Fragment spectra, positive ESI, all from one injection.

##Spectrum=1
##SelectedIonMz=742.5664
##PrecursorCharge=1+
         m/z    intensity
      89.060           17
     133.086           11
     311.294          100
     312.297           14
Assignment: [M+NH4]+ of C38H76O12; a weak lead is CCCCCCCCCCCCCCCCCC(=O)OCCOCCOCCOCCOCCOCCOCCOCCOCCOCCO or something close to it. (p = 0.68). It comes off at 8.9 min.
Peak formulas, by exact mass: m/z 311.294 C20H39O2+ | m/z 133.086 C6H13O3+ | m/z 89.060 C4H9O2+
Candidates for C38H76O12 [M+NH4]+, with the chance of each: CCCCCCCCCCCCCCCCCC(=O)OCCOCCOCCOCCOCCOCCOCCOCCOCCOCCO: 0.68 | something else: 0.32

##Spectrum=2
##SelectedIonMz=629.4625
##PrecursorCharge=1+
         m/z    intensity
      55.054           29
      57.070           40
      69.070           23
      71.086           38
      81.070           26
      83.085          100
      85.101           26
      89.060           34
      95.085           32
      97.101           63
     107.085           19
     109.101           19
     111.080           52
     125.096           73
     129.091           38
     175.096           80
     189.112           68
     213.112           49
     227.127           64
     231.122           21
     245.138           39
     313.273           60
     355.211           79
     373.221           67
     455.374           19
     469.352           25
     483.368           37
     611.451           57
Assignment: Ion formula probably C35H65O9+. It comes off at 9.0 min.
Peak formulas, by exact mass: m/z 611.451 C35H63O8+ (loss of H2O) | m/z 483.368 C28H51O6+ | m/z 469.352 C27H49O6+ | m/z 455.374 C27H51O5+ | m/z 373.221 C19H33O7+ | m/z 355.211 C19H31O6+ | m/z 313.273 C19H37O3+ | m/z 245.138 C12H21O5+ | m/z 231.122 C11H19O5+ | m/z 227.127 C12H19O4+ | m/z 213.112 C11H17O4+ | m/z 189.112 C9H17O4+ | m/z 175.096 C8H15O4+ | m/z 129.091 C7H13O2+ | m/z 125.096 C8H13O+ | m/z 111.080 C7H11O+ | m/z 109.101 C8H13+ | m/z 107.085 C8H11+ | m/z 97.101 C7H13+ | m/z 95.085 C7H11+ | m/z 85.101 C6H13+ | m/z 83.085 C6H11+ | m/z 81.070 C6H9+ | m/z 71.086 C5H11+ | m/z 69.070 C5H9+ | m/z 57.070 C4H9+ | m/z 55.054 C4H7+

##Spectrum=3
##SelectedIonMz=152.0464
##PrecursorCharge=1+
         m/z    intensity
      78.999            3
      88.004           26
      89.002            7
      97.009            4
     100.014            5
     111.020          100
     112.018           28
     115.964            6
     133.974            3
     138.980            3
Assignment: Ranked ion formulas (unconfirmed): C9H7NNa+ (score 0.08, explains 38%). It comes off at 9.0 min.

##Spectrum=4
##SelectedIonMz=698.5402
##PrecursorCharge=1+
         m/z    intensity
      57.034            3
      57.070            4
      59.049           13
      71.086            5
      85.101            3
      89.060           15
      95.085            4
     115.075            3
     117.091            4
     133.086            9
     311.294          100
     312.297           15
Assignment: [M+NH4]+ of C36H72O11; probably CCCCCCCCCCCCCCCCCC(=O)OCCOCCOCCOCCOCCOCCOCCOCCOCCO or a near isomer. (p = 0.72). It comes off at 9.0 min.
Peak formulas, by exact mass: m/z 311.294 C20H39O2+ | m/z 133.086 C6H13O3+ | m/z 117.091 C6H13O2+ | m/z 89.060 C4H9O2+ | m/z 71.086 C5H11+ | m/z 59.049 C3H7O+ | m/z 57.070 C4H9+
Candidates for C36H72O11 [M+NH4]+, with the chance of each: CCCCCCCCCCCCCCCCCC(=O)OCCOCCOCCOCCOCCOCCOCCOCCOCCO: 0.72 | something else: 0.28

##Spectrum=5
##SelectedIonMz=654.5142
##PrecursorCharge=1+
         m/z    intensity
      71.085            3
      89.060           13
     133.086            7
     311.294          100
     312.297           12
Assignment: [M+NH4]+ of C34H68O10; probably CCCCCCCCCCCCCCCCCC(=O)OCCOCCOCCOCCOCCOCCOCCOCCO or a near isomer. (p = 0.73). It comes off at 9.0 min.
Peak formulas, by exact mass: m/z 311.294 C20H39O2+
Candidates for C34H68O10 [M+NH4]+, with the chance of each: CCCCCCCCCCCCCCCCCC(=O)OCCOCCOCCOCCOCCOCCOCCOCCO: 0.73 | something else: 0.27

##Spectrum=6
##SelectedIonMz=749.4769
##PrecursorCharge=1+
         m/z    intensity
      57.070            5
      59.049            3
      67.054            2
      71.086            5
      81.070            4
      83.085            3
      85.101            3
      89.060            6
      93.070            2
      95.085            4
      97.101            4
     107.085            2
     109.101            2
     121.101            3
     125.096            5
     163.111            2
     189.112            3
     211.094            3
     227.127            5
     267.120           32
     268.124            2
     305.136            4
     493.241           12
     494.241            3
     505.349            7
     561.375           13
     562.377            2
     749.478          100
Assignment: Fragments with one fitting formula: 125.096 C8H13O+, 121.101 C9H13+, 109.101 C8H13+, 107.085 C8H11+, 97.101 C7H13+, 95.085 C7H11+, 93.070 C7H9+, 89.060 C4H9O2+, 85.101 C6H13+, 83.085 C6H11+, 81.070 C6H9+, 71.086 C5H11+, 67.054 C5H7+, 59.049 C3H7O+, 57.070 C4H9+. Possible markers: 89.060 (polyethylene glycol unit). It comes off at 9.0 min.

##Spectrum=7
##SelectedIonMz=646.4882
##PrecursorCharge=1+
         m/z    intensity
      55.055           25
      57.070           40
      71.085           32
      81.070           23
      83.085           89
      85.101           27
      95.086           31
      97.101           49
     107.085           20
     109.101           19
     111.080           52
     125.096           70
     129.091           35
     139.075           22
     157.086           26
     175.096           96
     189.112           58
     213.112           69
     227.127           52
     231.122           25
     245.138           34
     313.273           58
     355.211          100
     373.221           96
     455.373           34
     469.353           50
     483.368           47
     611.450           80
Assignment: Ion formula probably C35H68NO9+. It comes off at 9.0 min.
Peak formulas, by exact mass: m/z 611.450 C35H63O8+ (loss of H2O + NH3) | m/z 483.368 C28H51O6+ | m/z 469.353 C27H49O6+ | m/z 455.373 C27H51O5+ | m/z 373.221 C19H33O7+ | m/z 355.211 C19H31O6+ | m/z 313.273 C19H37O3+ | m/z 245.138 C12H21O5+ | m/z 231.122 C11H19O5+ | m/z 227.127 C12H19O4+ | m/z 213.112 C11H17O4+ | m/z 189.112 C9H17O4+ | m/z 175.096 C8H15O4+ | m/z 157.086 C8H13O3+ | m/z 139.075 C8H11O2+ | m/z 129.091 C7H13O2+ | m/z 125.096 C8H13O+ | m/z 111.080 C7H11O+ | m/z 109.101 C8H13+ | m/z 107.085 C8H11+ | m/z 97.101 C7H13+ | m/z 95.086 C7H11+ | m/z 85.101 C6H13+ | m/z 83.085 C6H11+ | m/z 81.070 C6H9+ | m/z 71.085 C5H11+ | m/z 57.070 C4H9+ | m/z 55.055 C4H7+

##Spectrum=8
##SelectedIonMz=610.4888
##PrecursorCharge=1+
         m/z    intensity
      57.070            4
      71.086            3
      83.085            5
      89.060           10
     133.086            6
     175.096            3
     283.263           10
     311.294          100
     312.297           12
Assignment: [M+NH4]+ of C32H64O9; a weak lead is CCCCCCCCCCCCCCCCCC(=O)OCCOCCOCCOCCOCCOCCOCCO or something close to it. (p = 0.69). It comes off at 9.0 min.
Peak formulas, by exact mass: m/z 311.294 C20H39O2+ | m/z 283.263 C18H35O2+ | m/z 83.085 C6H11+
Candidates for C32H64O9 [M+NH4]+, with the chance of each: CCCCCCCCCCCCCCCCCC(=O)OCCOCCOCCOCCOCCOCCOCCO: 0.69 | something else: 0.31

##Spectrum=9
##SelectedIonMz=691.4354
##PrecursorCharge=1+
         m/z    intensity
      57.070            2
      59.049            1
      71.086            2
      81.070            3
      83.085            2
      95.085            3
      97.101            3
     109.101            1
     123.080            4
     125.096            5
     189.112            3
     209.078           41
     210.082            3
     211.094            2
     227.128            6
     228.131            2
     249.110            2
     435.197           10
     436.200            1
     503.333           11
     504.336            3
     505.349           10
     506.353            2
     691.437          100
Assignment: C37H64NaO10+; most likely C37H64O10 as [M+Na]+. No structure assigned. This ion alone may not settle the call. (p = 0.71). It comes off at 9.0 min.
Peak formulas, by exact mass: m/z 691.437 C37H64NaO10+ (precursor) | m/z 505.349 C28H50NaO6+ | m/z 503.333 C28H48NaO6+ | m/z 435.197 C21H32NaO8+ | m/z 227.128 C12H19O4+ | m/z 211.094 C9H16NaO4+ | m/z 209.078 C9H14NaO4+ | m/z 189.112 C9H17O4+ | m/z 125.096 C8H13O+ | m/z 123.080 C8H11O+ | m/z 97.101 C7H13+ | m/z 95.085 C7H11+ | m/z 83.085 C6H11+ | m/z 81.070 C6H9+ | m/z 71.086 C5H11+ | m/z 57.070 C4H9+

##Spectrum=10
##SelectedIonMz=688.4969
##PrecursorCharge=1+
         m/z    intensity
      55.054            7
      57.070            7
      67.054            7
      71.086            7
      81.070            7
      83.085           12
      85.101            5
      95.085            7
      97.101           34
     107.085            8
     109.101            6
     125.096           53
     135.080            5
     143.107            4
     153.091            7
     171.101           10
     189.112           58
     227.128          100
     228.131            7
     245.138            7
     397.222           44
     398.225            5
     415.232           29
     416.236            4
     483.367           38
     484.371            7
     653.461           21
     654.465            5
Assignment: Ion formula probably C37H70NO10+. It comes off at 9.0 min.
Peak formulas, by exact mass: m/z 653.461 C37H65O9+ (loss of H2O + NH3) | m/z 483.367 C28H51O6+ | m/z 415.232 C21H35O8+ | m/z 245.138 C12H21O5+ | m/z 227.128 C12H19O4+ | m/z 189.112 C9H17O4+ | m/z 171.101 C9H15O3+ | m/z 153.091 C9H13O2+ | m/z 135.080 C9H11O+ | m/z 125.096 C8H13O+ | m/z 109.101 C8H13+ | m/z 107.085 C8H11+ | m/z 97.101 C7H13+ | m/z 95.085 C7H11+ | m/z 85.101 C6H13+ | m/z 83.085 C6H11+ | m/z 81.070 C6H9+ | m/z 71.086 C5H11+ | m/z 67.054 C5H7+ | m/z 57.070 C4H9+ | m/z 55.054 C4H7+

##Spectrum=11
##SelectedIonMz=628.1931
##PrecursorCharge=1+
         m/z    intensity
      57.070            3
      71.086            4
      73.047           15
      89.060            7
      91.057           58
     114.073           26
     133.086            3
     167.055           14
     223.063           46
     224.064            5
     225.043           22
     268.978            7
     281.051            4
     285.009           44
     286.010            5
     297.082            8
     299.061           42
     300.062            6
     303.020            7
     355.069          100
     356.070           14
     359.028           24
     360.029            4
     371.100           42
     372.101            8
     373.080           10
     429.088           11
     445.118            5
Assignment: Likely siloxane background ion. (p = 0.95). It comes off at 9.0 min.

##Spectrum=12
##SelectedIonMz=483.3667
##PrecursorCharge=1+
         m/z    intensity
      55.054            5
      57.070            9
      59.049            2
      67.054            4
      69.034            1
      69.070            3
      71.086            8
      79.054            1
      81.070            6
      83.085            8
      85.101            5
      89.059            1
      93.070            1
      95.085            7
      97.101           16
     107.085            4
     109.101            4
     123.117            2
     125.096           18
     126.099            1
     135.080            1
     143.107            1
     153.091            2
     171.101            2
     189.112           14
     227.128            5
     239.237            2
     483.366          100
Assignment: Ion formula probably C28H51O6+. This ion alone may not settle the call. (p = 0.73). It comes off at 9.0 min.
Peak formulas, by exact mass: m/z 483.366 C28H51O6+ (precursor) | m/z 239.237 C16H31O+ | m/z 227.128 C12H19O4+ | m/z 189.112 C9H17O4+ | m/z 171.101 C9H15O3+ | m/z 153.091 C9H13O2+ | m/z 143.107 C8H15O2+ | m/z 135.080 C9H11O+ | m/z 125.096 C8H13O+ | m/z 123.117 C9H15+ | m/z 109.101 C8H13+ | m/z 107.085 C8H11+ | m/z 97.101 C7H13+ | m/z 95.085 C7H11+ | m/z 93.070 C7H9+ | m/z 85.101 C6H13+ | m/z 83.085 C6H11+ | m/z 81.070 C6H9+ | m/z 79.054 C6H7+ | m/z 71.086 C5H11+ | m/z 69.070 C5H9+ | m/z 69.034 C4H5O+ | m/z 67.054 C5H7+ | m/z 59.049 C3H7O+ | m/z 57.070 C4H9+ | m/z 55.054 C4H7+

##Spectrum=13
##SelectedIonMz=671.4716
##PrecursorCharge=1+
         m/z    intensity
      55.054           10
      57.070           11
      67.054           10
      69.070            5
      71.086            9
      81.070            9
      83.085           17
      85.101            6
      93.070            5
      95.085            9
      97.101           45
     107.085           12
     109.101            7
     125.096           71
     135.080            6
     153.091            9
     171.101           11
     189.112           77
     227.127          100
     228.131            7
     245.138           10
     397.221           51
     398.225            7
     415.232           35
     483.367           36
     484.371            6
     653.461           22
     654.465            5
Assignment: Ion formula probably C37H67O10+. It comes off at 9.0 min.
Peak formulas, by exact mass: m/z 653.461 C37H65O9+ (loss of H2O) | m/z 483.367 C28H51O6+ | m/z 415.232 C21H35O8+ | m/z 397.221 C21H33O7+ | m/z 245.138 C12H21O5+ | m/z 227.127 C12H19O4+ | m/z 189.112 C9H17O4+ | m/z 171.101 C9H15O3+ | m/z 153.091 C9H13O2+ | m/z 135.080 C9H11O+ | m/z 125.096 C8H13O+ | m/z 109.101 C8H13+ | m/z 107.085 C8H11+ | m/z 97.101 C7H13+ | m/z 95.085 C7H11+ | m/z 93.070 C7H9+ | m/z 85.101 C6H13+ | m/z 83.085 C6H11+ | m/z 81.070 C6H9+ | m/z 71.086 C5H11+ | m/z 69.070 C5H9+ | m/z 67.054 C5H7+ | m/z 57.070 C4H9+ | m/z 55.054 C4H7+

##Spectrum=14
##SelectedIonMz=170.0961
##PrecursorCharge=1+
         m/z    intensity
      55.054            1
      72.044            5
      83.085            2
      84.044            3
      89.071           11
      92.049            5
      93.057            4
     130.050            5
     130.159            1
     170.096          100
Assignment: Ion formula C12H12N+; adduct and structure open. Possibly formed in the source. It comes off at 9.1 min.

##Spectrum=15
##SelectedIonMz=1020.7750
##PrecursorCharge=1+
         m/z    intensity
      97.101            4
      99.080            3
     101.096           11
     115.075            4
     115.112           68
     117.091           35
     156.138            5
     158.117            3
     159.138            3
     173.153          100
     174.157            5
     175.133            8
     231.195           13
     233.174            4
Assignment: Ion formula probably C52H110NO17+. (p = 0.64). It comes off at 9.1 min.
Peak formulas, by exact mass: m/z 233.174 C12H25O4+ | m/z 231.195 C13H27O3+ | m/z 175.133 C9H19O3+ | m/z 173.153 C10H21O2+ | m/z 156.138 C9H18NO+ | m/z 117.091 C6H13O2+ | m/z 115.112 C7H15O+ | m/z 115.075 C6H11O2+ | m/z 101.096 C6H13O+
Candidates for C52H106O17 [M+NH4]+, with the chance of each: CCCCOCC(C)OCC(C)OCC(C)OCC(C)OCC(C)OCC(C)OCC(C)OCC(C)OCC(C)OCC(C)OCC(C)OCC(C)OCC(C)OCC(C)OCC(C)OCC(C)O: 0.48 | something else: 0.52

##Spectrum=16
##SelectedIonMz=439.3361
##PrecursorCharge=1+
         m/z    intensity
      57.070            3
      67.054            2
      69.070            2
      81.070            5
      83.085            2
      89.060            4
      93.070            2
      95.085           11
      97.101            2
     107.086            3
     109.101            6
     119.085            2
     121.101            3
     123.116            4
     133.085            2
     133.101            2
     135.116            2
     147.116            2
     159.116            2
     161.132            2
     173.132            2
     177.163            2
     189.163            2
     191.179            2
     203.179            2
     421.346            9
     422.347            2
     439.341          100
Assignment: Fragments with one fitting formula: 173.132 C13H17+, 159.116 C12H15+, 147.116 C11H15+, 135.116 C10H15+, 133.101 C10H13+, 133.085 C6H13O3+, 123.116 C9H15+, 121.101 C9H13+, 119.085 C9H11+, 109.101 C8H13+, 107.086 C8H11+, 97.101 C7H13+, 95.085 C7H11+, 93.070 C7H9+, 89.060 C4H9O2+, 83.085 C6H11+, 81.070 C6H9+, 69.070 C5H9+, 67.054 C5H7+, 57.070 C4H9+. Possible markers: 133.085 (polyethylene glycol unit), 89.060 (polyethylene glycol unit). It comes off at 9.1 min.

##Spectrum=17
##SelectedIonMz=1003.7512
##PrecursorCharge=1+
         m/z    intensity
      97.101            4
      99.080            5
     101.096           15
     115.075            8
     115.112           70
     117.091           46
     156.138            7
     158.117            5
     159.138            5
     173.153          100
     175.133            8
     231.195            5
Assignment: Fragments with one fitting formula: 173.153 C10H21O2+, 159.138 C9H19O2+, 158.117 C8H16NO2+, 156.138 C9H18NO+, 117.091 C6H13O2+, 115.112 C7H15O+, 115.075 C6H11O2+, 101.096 C6H13O+. It comes off at 9.1 min.

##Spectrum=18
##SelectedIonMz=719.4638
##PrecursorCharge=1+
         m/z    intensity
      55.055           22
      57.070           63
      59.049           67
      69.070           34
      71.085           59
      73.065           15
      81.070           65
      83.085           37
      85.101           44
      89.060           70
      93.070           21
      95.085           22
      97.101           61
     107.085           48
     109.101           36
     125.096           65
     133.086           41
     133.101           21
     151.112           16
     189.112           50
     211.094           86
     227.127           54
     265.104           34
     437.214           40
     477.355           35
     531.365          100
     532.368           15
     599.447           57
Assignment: Fragments with one fitting formula: 151.112 C10H15O+, 133.101 C10H13+, 133.086 C6H13O3+, 125.096 C8H13O+, 109.101 C8H13+, 107.085 C8H11+, 97.101 C7H13+, 95.085 C7H11+, 93.070 C7H9+, 89.060 C4H9O2+, 85.101 C6H13+, 83.085 C6H11+, 81.070 C6H9+, 73.065 C4H9O+, 71.085 C5H11+, 69.070 C5H9+, 59.049 C3H7O+, 57.070 C4H9+, 55.055 C4H7+. Possible markers: 133.086 (polyethylene glycol unit), 89.060 (polyethylene glycol unit). It comes off at 9.1 min.

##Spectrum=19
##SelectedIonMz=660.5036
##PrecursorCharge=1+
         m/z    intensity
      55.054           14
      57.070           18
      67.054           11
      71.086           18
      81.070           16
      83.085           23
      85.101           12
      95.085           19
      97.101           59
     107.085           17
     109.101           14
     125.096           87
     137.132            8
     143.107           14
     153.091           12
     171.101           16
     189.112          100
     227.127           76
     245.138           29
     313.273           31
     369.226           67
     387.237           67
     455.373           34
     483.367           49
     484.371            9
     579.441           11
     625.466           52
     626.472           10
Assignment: Ion formula probably C36H70NO9+. It comes off at 9.1 min.
Peak formulas, by exact mass: m/z 625.466 C36H65O8+ (loss of H2O + NH3) | m/z 483.367 C28H51O6+ | m/z 455.373 C27H51O5+ | m/z 387.237 C20H35O7+ | m/z 313.273 C19H37O3+ | m/z 245.138 C12H21O5+ | m/z 227.127 C12H19O4+ | m/z 189.112 C9H17O4+ | m/z 171.101 C9H15O3+ | m/z 153.091 C9H13O2+ | m/z 143.107 C8H15O2+ | m/z 137.132 C10H17+ | m/z 125.096 C8H13O+ | m/z 109.101 C8H13+ | m/z 107.085 C8H11+ | m/z 97.101 C7H13+ | m/z 95.085 C7H11+ | m/z 85.101 C6H13+ | m/z 83.085 C6H11+ | m/z 81.070 C6H9+ | m/z 71.086 C5H11+ | m/z 67.054 C5H7+ | m/z 57.070 C4H9+ | m/z 55.054 C4H7+

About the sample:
Source given for the study: built environment
MS platform: Q Exactive
Sample metadata: material: cloth surface swab; surface location: elevatorFloor; method: C18 positive ESI Q Exactive Plus; setting: teaching building; extract: 50% ethanol
Data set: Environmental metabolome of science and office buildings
